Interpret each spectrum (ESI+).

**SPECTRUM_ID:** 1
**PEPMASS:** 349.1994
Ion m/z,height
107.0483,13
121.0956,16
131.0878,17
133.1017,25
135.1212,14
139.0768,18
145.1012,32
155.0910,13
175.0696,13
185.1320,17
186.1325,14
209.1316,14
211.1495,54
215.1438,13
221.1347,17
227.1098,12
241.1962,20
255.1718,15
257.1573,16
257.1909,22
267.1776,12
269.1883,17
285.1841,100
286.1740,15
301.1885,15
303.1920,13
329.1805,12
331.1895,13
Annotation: Likely formula C20H28O5 ([M+H]+, ion C20H29O5+). Observed at 286 s.

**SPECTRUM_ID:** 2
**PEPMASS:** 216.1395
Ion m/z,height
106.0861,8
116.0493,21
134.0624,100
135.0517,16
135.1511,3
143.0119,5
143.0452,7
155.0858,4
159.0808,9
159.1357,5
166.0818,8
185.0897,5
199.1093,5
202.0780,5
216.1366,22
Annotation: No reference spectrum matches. No formula scored well. Low-mass fragments fit 116.0493 C8H6N+. Observed at 287 s.

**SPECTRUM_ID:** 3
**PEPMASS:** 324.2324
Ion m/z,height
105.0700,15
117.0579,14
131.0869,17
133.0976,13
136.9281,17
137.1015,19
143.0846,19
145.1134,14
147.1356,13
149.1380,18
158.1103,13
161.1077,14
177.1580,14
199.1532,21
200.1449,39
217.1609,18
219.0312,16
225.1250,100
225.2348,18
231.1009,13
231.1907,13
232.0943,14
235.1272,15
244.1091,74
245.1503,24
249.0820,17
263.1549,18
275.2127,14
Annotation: Ion formula probably C22H30NO+. Much of the strong signal is not assigned to this ion. Observed at 288 s.

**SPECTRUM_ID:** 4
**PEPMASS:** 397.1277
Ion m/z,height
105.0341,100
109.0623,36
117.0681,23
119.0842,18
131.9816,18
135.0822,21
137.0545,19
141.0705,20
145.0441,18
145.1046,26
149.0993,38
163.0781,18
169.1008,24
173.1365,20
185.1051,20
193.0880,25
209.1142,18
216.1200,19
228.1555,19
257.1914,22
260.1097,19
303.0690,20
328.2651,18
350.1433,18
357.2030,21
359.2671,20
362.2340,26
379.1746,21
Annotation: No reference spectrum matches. No formula scored well. Low-mass fragments fit 141.0705 C11H9+. Observed at 288 s.

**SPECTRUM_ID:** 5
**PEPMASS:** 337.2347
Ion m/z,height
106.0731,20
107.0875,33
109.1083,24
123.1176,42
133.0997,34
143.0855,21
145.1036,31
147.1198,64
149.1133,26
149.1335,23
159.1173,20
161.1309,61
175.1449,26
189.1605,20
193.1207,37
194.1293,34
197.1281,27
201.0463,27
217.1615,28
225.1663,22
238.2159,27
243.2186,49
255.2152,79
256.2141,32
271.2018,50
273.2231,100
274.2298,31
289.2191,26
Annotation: Ion formula probably C20H33O4+. This ion alone may not settle the call. Much of the strong signal is not assigned to this ion. Observed at 289 s.

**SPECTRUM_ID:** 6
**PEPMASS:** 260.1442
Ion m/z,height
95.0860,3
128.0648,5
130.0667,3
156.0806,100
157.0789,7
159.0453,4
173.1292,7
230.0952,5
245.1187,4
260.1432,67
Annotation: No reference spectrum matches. Tentative formulas, best first: C19H18N+ (score 0.83, explains 43%); C16H22NS+ (score 0.08, explains 42%). Top candidate: [M+H]+ of C19H17N. Under C19H18N+: fragments: 230.0952 C17H12N+, 156.0806 C11H10N+. Observed at 290 s.

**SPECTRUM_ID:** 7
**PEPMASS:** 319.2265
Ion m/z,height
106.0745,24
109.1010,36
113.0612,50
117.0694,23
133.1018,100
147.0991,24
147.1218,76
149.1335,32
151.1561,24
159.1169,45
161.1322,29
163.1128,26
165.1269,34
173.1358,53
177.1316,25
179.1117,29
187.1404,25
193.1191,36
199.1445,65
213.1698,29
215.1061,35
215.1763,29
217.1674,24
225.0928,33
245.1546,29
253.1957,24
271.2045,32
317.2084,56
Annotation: Composition C20H31O3+; not identified further. Much of the strong signal is not assigned to this ion. Observed at 290 s.

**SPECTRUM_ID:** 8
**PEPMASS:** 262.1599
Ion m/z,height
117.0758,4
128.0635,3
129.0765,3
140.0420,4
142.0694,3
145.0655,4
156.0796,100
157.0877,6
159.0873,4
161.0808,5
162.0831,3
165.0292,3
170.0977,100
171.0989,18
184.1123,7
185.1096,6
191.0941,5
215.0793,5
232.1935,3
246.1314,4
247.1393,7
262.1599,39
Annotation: Ion formula probably C19H20N+. Observed at 293 s.
Assigned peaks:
  262.1599 = C19H20N+ precursor
  184.1123 = C13H14N+ loss of C6H6
  170.0977 = C12H12N+ loss of C7H8
  156.0796 = C11H10N+

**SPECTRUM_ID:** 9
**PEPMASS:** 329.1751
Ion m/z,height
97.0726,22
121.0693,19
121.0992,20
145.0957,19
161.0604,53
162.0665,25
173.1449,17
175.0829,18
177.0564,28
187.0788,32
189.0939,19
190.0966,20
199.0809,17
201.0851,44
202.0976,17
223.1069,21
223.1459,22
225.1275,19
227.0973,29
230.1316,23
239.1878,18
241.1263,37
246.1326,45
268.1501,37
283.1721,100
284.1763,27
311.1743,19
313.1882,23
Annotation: Likely formula C20H24O4 ([M+H]+, ion C20H25O4+). Much of the strong signal is not assigned to this ion. Observed at 295 s.

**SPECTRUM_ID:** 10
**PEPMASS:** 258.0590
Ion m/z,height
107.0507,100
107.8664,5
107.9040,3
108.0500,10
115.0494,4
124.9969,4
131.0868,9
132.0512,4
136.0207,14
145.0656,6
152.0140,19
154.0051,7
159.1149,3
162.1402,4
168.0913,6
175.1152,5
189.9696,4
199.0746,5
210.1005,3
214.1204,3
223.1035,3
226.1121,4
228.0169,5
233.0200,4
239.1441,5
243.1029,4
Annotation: Composition C14H12NO2S+; not identified further. A better scan would help confirm this. Much of the strong signal is not assigned to this ion. Observed at 296 s.

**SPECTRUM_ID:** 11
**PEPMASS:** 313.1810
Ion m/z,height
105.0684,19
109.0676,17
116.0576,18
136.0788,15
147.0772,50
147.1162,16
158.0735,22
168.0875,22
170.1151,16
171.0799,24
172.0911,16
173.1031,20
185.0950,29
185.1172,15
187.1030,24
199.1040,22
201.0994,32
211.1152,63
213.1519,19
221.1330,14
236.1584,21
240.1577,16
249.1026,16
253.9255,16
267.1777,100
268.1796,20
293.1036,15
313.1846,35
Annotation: Ion formula probably C20H25O3+. Much of the strong signal is not assigned to this ion. Observed at 303 s.

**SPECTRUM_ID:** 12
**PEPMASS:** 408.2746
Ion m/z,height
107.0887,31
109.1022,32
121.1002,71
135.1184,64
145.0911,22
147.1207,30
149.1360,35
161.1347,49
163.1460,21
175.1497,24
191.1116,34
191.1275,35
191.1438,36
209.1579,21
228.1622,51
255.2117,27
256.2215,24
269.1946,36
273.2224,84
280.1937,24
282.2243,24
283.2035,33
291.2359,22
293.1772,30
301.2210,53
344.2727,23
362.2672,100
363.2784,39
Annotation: Composition C23H38NO5+; not identified further. Much of the strong signal is not assigned to this ion. Observed at 305 s.

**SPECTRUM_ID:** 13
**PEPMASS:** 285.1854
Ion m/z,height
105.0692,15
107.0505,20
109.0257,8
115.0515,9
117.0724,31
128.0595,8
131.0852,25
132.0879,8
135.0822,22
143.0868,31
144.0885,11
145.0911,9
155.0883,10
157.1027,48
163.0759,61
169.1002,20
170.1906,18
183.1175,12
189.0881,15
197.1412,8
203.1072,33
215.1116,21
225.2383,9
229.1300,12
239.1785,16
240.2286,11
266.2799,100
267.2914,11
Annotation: Ion formula probably C19H25O2+. Observed at 306 s.

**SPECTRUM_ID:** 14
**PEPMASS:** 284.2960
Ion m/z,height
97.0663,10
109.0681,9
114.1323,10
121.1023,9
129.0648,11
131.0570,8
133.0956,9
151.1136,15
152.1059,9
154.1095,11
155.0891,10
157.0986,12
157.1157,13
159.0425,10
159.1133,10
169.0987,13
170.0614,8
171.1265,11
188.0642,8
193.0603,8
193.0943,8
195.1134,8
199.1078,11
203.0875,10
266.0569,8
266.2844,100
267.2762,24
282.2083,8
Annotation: Ion formula probably C18H38NO+. Observed at 308 s.

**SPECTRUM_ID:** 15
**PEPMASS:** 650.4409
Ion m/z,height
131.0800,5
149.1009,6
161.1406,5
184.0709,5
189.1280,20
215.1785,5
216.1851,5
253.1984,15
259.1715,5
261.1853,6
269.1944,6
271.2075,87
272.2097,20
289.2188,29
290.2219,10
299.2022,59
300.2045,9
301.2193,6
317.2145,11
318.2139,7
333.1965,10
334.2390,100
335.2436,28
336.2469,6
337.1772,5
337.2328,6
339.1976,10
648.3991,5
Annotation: Ion formula probably C40H60NO6+. A better scan would help confirm this. Observed at 310 s.
Assigned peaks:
  337.1772 = C22H25O3+
  334.2390 = C20H32NO3+
  299.2022 = C20H27O2+
  271.2075 = C19H27O+
  261.1853 = C17H25O2+
  215.1785 = C16H23+
  189.1280 = C13H17O+

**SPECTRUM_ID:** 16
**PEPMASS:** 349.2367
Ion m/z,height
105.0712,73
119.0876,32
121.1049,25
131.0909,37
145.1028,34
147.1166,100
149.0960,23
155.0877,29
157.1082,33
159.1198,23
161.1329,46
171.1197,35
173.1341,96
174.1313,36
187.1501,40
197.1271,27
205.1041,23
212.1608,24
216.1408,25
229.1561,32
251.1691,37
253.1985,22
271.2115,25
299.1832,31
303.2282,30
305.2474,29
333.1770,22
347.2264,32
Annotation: Likely formula C21H32O4 ([M+H]+, ion C21H33O4+). Much of the strong signal is not assigned to this ion. Observed at 313 s.

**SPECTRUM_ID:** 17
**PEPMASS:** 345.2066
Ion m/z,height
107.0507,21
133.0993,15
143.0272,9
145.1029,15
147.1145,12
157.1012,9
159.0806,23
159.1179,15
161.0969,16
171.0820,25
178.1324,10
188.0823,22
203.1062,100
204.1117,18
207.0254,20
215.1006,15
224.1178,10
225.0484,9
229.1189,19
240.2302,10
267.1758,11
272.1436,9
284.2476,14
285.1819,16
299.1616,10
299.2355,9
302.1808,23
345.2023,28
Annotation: Composition C21H29O4+; not identified further. Observed at 317 s.

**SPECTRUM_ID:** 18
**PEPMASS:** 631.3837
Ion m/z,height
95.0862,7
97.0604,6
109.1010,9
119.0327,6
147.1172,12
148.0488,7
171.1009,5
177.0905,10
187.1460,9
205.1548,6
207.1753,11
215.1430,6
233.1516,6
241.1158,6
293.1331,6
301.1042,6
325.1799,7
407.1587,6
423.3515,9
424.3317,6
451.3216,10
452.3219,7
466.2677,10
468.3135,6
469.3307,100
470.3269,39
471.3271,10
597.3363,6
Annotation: Ion formula probably C36H55O9+. Observed at 321 s.
Assigned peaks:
  471.3271 = C33H43O2+
  469.3307 = C30H45O4+
  451.3216 = C30H43O3+
  325.1799 = C21H25O3+
  301.1042 = C17H17O5+
  293.1331 = C23H17+
  233.1516 = C15H21O2+
  215.1430 = C15H19O+
  207.1753 = C14H23O+
  177.0905 = C11H13O2+
  171.1009 = C9H15O3+
  147.1172 = C11H15+
  119.0327 = C4H7O4+
  109.1010 = C8H13+
  95.0862 = C7H11+

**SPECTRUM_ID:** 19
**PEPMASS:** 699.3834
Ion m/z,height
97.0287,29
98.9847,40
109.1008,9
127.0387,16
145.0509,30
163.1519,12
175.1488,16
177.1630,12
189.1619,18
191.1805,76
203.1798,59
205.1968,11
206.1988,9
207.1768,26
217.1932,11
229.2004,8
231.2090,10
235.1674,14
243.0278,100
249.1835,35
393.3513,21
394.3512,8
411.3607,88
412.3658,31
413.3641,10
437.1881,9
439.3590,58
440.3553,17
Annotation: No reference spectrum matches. No formula scored well. Low-mass fragments fit 109.1008 C8H13+. Observed at 324 s.

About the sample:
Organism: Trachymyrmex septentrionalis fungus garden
Acquired on: maXis
Extract: dichloromethane-methanol 2:1
Method: reverse phase C18, ESI positive, maXis Q-TOF
Material: fungus garden
Latitude and longitude as deposited: 34.92 N, 79.35 W
Dataset: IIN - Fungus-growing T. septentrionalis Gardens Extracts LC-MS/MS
Tags: Trachymyrmex septentrionalis, Fungus-growing ants
Accession: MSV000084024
